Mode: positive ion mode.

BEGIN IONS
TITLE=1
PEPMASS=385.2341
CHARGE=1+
87.0455 8 C4H7O2+
88.0761 8 C4H10NO+
89.0602 28 C4H9O2+
103.0757 37 C5H11O2+
114.0916 100 C6H12NO+
115.0963 7
123.0918 12 C7H11N2+
133.0772 6 C8H9N2+
133.0876 23 C6H13O3+
139.0753 26 C8H11O2+
147.1035 18 C7H15O3+
149.0711 12 C8H9N2O+
158.1175 16 C8H16NO2+
177.1122 8 C8H17O4+
229.1543 12 C11H21N2O3+
233.1294 5
247.1694 7 C16H23O2+
254.1382 6 C13H20NO4+
339.2278 6 C18H31N2O4+ (CH2O2 lost)
341.2167 27
357.2448 5
385.2330 96 C19H33N2O6+ (precursor)
END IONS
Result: Likely formula C19H32N2O6 ([M+H]+, ion C19H33N2O6+). (p = 0.80). tR 132 s.

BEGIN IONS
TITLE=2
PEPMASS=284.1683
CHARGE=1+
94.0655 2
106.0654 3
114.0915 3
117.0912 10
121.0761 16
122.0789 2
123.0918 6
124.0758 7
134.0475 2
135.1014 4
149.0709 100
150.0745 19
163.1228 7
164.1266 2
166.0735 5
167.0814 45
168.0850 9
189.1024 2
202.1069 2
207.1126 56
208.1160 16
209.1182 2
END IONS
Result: Tentative composition C14H23N2O4+. The selected precursor is its M+1 isotope peak. (p = 0.65). tR 133 s.

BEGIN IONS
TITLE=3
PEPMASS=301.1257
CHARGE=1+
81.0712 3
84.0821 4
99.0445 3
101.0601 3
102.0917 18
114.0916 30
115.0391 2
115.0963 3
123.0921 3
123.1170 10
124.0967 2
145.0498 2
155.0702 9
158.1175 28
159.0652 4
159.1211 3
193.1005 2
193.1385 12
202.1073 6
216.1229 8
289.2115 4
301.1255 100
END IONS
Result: Small ions: 84.0821 C5H10N+, 81.0712 C6H9+. No formula scored well. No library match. tR 134 s.

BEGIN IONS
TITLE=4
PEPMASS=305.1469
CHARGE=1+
84.0821 1 C5H10N+
87.0448 1 C4H7O2+
100.0773 1 C5H10NO+
102.0926 1 C5H12NO+
114.0916 11 C6H12NO+
115.0962 1
123.0935 1 C7H11N2+
139.0746 1
145.0736 4 C7H10N2Na+
149.0709 1 C8H9N2O+
155.0724 1
157.0841 1 C6H14NaO3+
158.1175 3 C8H16NO2+
174.1127 1 C8H16NO3+
185.0734 1 C11H9N2O+
189.0638 1 C8H10N2NaO2+
202.1440 3 C10H20NO3+
305.1469 100 C14H22N2NaO4+ (precursor)
END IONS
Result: Tentative composition C14H22N2NaO4+. (p = 0.55). tR 134 s.

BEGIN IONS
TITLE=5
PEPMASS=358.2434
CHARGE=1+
87.0445 3
89.0602 76 C4H9O2+
90.0635 4
103.0757 100 C5H11O2+ (piece *CCOCCOC)
104.0790 6
122.0841 2
123.0919 5
133.0859 54 C6H13O3+
134.0901 4
147.1015 39 C7H15O3+ (piece *CCOCCOCCOC)
148.1049 4
149.0709 6
149.1071 2
166.0975 3
167.1178 17
168.1213 2
177.1121 16 C8H17O4+
193.0970 3
253.1645 3
297.1903 3
341.2167 32 C15H33O8+ (NH3 lost)
342.2198 8
END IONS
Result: Likely COCCOCCOCCOCCOCCOCCOCCO (C15H32O8, [M+NH4]+). Likely class: Organooxygen compounds. (p = 0.76). tR 135 s.
Structure candidates for C15H32O8 [M+NH4]+, most likely first: COCCOCCOCCOCCOCCOCCOCCO 0.76; something else 0.24

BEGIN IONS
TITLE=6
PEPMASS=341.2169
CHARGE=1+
87.0446 5 C4H7O2+
89.0602 89 C4H9O2+
90.0634 5
103.0757 100 C5H11O2+
104.0790 7
107.0705 2
114.0915 3
117.0915 1
123.0918 4
133.0859 43 C6H13O3+
134.0900 2
147.1015 23 C7H15O3+
148.1047 2
149.0708 12
158.1175 3
167.1179 1
173.0695 1
175.0864 6
177.1121 7 C8H17O4+
193.0971 12
202.1073 2
243.1463 2
END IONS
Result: Tentatively COCCOCCOCCOCCOCCOCCOCCO or a related isomer (C15H32O8, [M+H]+). (p = 0.52). tR 135 s.
Structure candidates for C15H32O8 [M+H]+, most likely first: COCCOCCOCCOCCOCCOCCOCCO 0.40; something else 0.60

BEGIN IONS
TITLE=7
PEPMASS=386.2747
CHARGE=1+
87.0454 3
89.0602 76 C4H9O2+
90.0644 4
103.0757 100 C5H11O2+
104.0802 5
114.0918 6
133.0859 70 C6H13O3+
134.0894 5
147.1015 54 C7H15O3+
148.1067 5
149.0711 5
158.1177 4 C8H16NO2+
177.1121 21 C8H17O4+
191.1303 4
193.1000 12
239.1485 6 C10H23O6+
253.1640 4
297.1960 5
341.1779 4
341.2168 70 C15H33O8+ (C2H7N lost)
342.2199 16
386.2747 46 C17H40NO8+ (precursor)
END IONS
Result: Tentative composition C17H40NO8+. (p = 0.59). tR 136 s.

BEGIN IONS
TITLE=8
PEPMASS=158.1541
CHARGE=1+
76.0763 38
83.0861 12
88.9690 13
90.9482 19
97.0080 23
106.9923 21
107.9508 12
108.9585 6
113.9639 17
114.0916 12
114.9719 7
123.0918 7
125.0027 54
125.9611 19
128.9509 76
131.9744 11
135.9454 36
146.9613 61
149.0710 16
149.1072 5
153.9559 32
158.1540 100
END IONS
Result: Likely formula C9H19NO ([M+H]+, ion C9H20NO+). Some main peaks are unassigned, so the spectrum may be mixed. tR 137 s.

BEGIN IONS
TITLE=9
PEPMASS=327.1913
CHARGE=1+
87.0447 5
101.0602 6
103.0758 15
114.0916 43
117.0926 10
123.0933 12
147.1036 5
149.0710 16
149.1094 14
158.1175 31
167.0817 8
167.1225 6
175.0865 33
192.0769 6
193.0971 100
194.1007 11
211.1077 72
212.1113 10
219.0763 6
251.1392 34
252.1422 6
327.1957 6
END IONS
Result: Small ions: 123.0933 C7H11N2+, 87.0447 C4H7O2+. Tentative formulas, best first: C16H27N2O5+ (score 0.47, explains 84%). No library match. tR 139 s.

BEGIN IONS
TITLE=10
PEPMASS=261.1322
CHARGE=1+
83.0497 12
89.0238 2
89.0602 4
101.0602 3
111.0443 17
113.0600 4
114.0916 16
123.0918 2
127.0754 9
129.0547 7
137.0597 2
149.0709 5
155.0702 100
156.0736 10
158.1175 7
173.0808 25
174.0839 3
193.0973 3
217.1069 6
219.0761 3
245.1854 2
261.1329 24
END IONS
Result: Probably not a sample metabolite as such: magnesium adduct ion, MgC12H19N3O2+. (p = 0.65). tR 140 s.

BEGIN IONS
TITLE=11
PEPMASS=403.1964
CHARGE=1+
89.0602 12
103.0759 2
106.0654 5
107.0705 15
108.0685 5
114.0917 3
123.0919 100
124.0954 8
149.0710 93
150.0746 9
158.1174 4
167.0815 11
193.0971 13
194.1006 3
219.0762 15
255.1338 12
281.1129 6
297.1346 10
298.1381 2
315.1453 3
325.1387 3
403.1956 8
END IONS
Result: Small ions: 107.0705 C4H11O3+, 89.0602 C4H9O2+. Tentative formulas, best first: C20H27N4O5+ (score 0.18, explains 91%). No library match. tR 140 s.

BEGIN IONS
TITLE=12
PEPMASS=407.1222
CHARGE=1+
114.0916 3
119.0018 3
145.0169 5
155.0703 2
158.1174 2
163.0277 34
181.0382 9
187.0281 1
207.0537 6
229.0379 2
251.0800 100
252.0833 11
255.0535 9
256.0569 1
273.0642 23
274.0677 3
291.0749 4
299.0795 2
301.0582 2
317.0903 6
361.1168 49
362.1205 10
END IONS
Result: Reads as metal adduct ion. (p = 0.69). tR 142 s.

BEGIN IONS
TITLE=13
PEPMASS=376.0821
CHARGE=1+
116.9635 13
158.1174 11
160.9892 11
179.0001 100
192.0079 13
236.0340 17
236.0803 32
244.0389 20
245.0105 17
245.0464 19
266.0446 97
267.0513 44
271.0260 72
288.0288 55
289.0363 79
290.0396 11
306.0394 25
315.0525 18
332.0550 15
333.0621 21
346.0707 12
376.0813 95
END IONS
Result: Mass differences fit CH2O to 346.0707, C5H8O4 to 244.0389. Tentative formulas, best first: C13H18N3O8S+ (score 0.25, explains 100%). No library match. tR 142 s.

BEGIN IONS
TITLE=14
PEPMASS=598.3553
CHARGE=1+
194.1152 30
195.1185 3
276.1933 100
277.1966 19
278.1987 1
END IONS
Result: Tentative formulas, best first: C31H52NO10+ (score 0.09, explains 100%). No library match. tR 143 s.

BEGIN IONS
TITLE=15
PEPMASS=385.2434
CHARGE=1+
87.0446 4 C4H7O2+
89.0602 90 C4H9O2+
90.0635 4
103.0757 100 C5H11O2+
104.0791 6
107.0706 4 C4H11O3+
133.0860 48 C6H13O3+
134.0892 4
142.9815 2
147.1015 23 C7H15O3+
148.1048 2
155.0700 2
173.0810 4
177.1121 8 C8H17O4+
187.0081 6 C3H7O9+
213.0235 4
219.0763 4
257.0497 23
258.0516 4
259.0480 2
281.1124 2
385.2397 2
END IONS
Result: Tentatively COCCOCCOCCOCCOCCOCCOCCOCCO (C17H36O9, [M+H]+). Likely class: Organooxygen compounds. (p = 0.52). tR 144 s.
Structure candidates for C17H36O9 [M+H]+, most likely first: COCCOCCOCCOCCOCCOCCOCCOCCO 0.52; something else 0.48

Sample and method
Species: Homo sapiens
Mass spectrometer: Q Exactive
Study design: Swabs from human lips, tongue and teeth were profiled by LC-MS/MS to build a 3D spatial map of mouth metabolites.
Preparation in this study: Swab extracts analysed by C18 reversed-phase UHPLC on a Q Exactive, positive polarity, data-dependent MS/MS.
Material: mouth swab
Method: C18 RP-UHPLC, Q Exactive, positive mode
Dataset: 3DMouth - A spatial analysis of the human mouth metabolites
Keywords: Human, Swab, Mouth, Teeth
